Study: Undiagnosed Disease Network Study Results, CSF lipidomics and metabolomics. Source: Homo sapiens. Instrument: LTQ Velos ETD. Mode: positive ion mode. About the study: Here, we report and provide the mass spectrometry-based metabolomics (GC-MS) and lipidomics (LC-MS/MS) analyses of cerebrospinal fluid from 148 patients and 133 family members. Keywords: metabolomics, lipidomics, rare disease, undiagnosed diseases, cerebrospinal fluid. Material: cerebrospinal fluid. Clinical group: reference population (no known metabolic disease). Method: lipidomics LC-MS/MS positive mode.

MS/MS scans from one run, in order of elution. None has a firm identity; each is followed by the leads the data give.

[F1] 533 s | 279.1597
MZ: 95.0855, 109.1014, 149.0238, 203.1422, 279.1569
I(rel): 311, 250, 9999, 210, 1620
assignment: -, -, C8H5O3+, -, C16H23O4+ precursor
Call: [M+H]+ of C16H22O4; a weak lead is Dibutyl phthalate, CCCCOC(=O)c1ccccc1C(=O)OCCCC or something close to it. Likely class: Benzene and substituted derivatives.
Possible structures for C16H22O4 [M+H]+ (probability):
- Dibutyl phthalate, CCCCOC(=O)c1ccccc1C(=O)OCCCC: 0.52
- Diisobutyl phthalate, CC(C)COC(=O)c1ccccc1C(=O)OCC(C)C: 0.07
- MEHP, CCCCC(CC)COC(=O)c1ccccc1C(=O)O: 0.05
- something else: 0.36

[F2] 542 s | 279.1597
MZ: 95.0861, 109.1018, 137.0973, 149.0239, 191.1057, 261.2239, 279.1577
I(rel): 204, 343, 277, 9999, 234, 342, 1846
assignment: -, -, -, C8H5O3+, -, -, C16H23O4+ precursor
Call: [M+H]+ of C16H22O4; a weak lead is Dibutyl phthalate, CCCCOC(=O)c1ccccc1C(=O)OCCCC or something close to it. Likely class: Benzene and substituted derivatives.
Possible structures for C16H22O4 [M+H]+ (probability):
- Dibutyl phthalate, CCCCOC(=O)c1ccccc1C(=O)OCCCC: 0.51
- Diisobutyl phthalate, CC(C)COC(=O)c1ccccc1C(=O)OCC(C)C: 0.07
- MEHP, CCCCC(CC)COC(=O)c1ccccc1C(=O)O: 0.05
- something else: 0.37

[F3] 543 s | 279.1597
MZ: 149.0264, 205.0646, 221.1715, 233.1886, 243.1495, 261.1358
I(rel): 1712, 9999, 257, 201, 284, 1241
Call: Ion formula probably C16H23O4+. Some main peaks are unassigned, so the spectrum may be mixed.

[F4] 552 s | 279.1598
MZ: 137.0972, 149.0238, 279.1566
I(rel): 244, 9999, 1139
assignment: -, C8H5O3+, C16H23O4+ precursor
Call: [M+H]+ of C16H22O4; a weak lead is Dibutyl phthalate, CCCCOC(=O)c1ccccc1C(=O)OCCCC or something close to it.
Possible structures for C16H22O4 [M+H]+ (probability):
- Dibutyl phthalate, CCCCOC(=O)c1ccccc1C(=O)OCCCC: 0.52
- Diisobutyl phthalate, CC(C)COC(=O)c1ccccc1C(=O)OCC(C)C: 0.07
- MEHP, CCCCC(CC)COC(=O)c1ccccc1C(=O)O: 0.05
- something else: 0.36

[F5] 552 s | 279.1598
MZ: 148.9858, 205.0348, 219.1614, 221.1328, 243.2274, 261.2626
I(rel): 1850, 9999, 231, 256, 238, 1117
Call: Composition C16H23O4+; not identified further. This scan alone may not settle the call. Some main peaks are unassigned, so the spectrum may be mixed.

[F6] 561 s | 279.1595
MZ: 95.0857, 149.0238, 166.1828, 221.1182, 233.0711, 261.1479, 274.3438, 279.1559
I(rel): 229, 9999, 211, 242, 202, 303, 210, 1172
assignment: -, C8H5O3+, -, -, -, -, -, -
Call: Ion C16H23O4+, likely [M+H]+ of C16H22O4; structure open. Likely class: Benzene and substituted derivatives.
Possible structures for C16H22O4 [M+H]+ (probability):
- Dibutyl phthalate, CCCCOC(=O)c1ccccc1C(=O)OCCCC: 0.30
- Diisobutyl phthalate, CC(C)COC(=O)c1ccccc1C(=O)OCC(C)C: 0.11
- MEHP, CCCCC(CC)COC(=O)c1ccccc1C(=O)O: 0.07
- Octyl hydrogen phthalate, CCCCCCCCOC(=O)c1ccccc1C(=O)O: 0.05
- something else: 0.47

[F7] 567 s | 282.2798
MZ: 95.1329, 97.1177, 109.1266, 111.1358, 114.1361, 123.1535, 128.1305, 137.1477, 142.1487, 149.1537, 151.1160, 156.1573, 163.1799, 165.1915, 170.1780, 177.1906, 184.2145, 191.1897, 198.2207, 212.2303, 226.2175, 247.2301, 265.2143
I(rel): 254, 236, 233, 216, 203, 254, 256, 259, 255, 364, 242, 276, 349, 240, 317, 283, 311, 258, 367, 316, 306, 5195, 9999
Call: Ion formula probably C18H36NO+. Some main peaks are unassigned, so the spectrum may be mixed.

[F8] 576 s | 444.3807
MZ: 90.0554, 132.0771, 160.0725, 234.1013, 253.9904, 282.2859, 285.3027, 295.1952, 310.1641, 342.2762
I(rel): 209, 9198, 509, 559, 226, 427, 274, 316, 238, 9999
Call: Tentative formulas, best first: C24H50N3O4+ 0.69. The first would be C24H49N3O4 as [M+H]+. If C24H50N3O4+: fragment formulas: 342.2762 C18H36N3O3+, 160.0725 C5H10N3O3+, 132.0771 C4H10N3O2+. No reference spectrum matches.

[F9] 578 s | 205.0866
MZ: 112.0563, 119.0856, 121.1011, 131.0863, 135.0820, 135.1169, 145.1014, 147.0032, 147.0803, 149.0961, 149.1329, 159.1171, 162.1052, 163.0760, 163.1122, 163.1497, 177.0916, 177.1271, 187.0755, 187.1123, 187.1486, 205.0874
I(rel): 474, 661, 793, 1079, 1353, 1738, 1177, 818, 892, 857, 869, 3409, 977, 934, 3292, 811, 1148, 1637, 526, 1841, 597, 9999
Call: Ion formula probably C12H13O3+. This scan alone may not settle the call.

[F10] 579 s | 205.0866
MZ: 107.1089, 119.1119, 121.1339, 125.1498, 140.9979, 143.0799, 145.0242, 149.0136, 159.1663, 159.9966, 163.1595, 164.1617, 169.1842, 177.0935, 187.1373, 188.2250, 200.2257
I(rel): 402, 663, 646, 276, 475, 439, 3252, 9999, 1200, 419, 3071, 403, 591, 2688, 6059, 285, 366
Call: Ion formula probably C12H13O3+. This scan alone may not settle the call. Some main peaks are unassigned, so the spectrum may be mixed.

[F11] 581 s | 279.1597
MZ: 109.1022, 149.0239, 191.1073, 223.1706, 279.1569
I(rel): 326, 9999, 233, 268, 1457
assignment: -, C8H5O3+, -, -, C16H23O4+ precursor
Call: [M+H]+ of C16H22O4; a weak lead is Dibutyl phthalate, CCCCOC(=O)c1ccccc1C(=O)OCCCC or something close to it.
Possible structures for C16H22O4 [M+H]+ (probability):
- Dibutyl phthalate, CCCCOC(=O)c1ccccc1C(=O)OCCCC: 0.51
- Diisobutyl phthalate, CC(C)COC(=O)c1ccccc1C(=O)OCC(C)C: 0.07
- MEHP, CCCCC(CC)COC(=O)c1ccccc1C(=O)O: 0.05
- something else: 0.37

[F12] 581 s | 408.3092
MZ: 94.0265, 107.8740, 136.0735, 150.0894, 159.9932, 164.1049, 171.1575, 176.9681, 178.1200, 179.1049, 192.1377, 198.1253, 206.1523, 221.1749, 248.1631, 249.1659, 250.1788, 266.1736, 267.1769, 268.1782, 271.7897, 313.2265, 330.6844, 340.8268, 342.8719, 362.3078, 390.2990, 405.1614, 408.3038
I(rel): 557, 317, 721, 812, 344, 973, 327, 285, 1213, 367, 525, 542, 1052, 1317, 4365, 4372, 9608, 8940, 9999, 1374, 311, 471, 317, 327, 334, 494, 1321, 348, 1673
assignment: C3H5NNaO+, -, C6H11NNaO+, C7H13NNaO+, -, C8H15NNaO+, -, -, C9H17NNaO+, -, -, -, C11H21NNaO+, C11H25O4+, C13H23NNaO2+, -, C13H25NNaO2+, C13H25NNaO3+, -, -, -, -, -, -, -, -, C22H41NNaO3+, -, -
Call: Ion formula probably C22H43NNaO4+. Another ion of the same compound would help confirm this.

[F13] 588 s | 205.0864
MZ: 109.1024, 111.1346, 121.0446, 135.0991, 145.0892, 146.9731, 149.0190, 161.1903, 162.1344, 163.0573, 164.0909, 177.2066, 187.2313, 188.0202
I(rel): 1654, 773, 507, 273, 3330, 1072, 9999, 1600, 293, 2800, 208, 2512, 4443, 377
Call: Ion formula probably C12H13O3+. This scan alone may not settle the call. Some main peaks are unassigned, so the spectrum may be mixed.

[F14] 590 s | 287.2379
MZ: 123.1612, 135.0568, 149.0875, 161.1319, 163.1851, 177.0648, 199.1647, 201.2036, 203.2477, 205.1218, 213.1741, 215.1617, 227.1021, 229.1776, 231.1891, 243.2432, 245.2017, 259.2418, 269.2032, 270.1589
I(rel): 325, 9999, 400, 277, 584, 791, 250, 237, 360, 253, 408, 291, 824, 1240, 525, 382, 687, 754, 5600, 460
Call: Composition C20H31O+; not identified further. This scan alone may not settle the call. Some main peaks are unassigned, so the spectrum may be mixed.

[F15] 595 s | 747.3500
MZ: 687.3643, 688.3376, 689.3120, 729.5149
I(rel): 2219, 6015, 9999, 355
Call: Tentative formulas, best first: C37H57NaO12P+ 0.09. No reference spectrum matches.

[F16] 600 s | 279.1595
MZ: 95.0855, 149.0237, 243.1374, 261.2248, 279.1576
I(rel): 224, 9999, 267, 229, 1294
assignment: -, C8H5O3+, -, -, C16H23O4+ precursor
Call: [M+H]+ of C16H22O4; a weak lead is Dibutyl phthalate, CCCCOC(=O)c1ccccc1C(=O)OCCCC or something close to it. Likely class: Benzene and substituted derivatives.
Possible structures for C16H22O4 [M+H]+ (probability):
- Dibutyl phthalate, CCCCOC(=O)c1ccccc1C(=O)OCCCC: 0.52
- Diisobutyl phthalate, CC(C)COC(=O)c1ccccc1C(=O)OCC(C)C: 0.07
- MEHP, CCCCC(CC)COC(=O)c1ccccc1C(=O)O: 0.05
- something else: 0.36
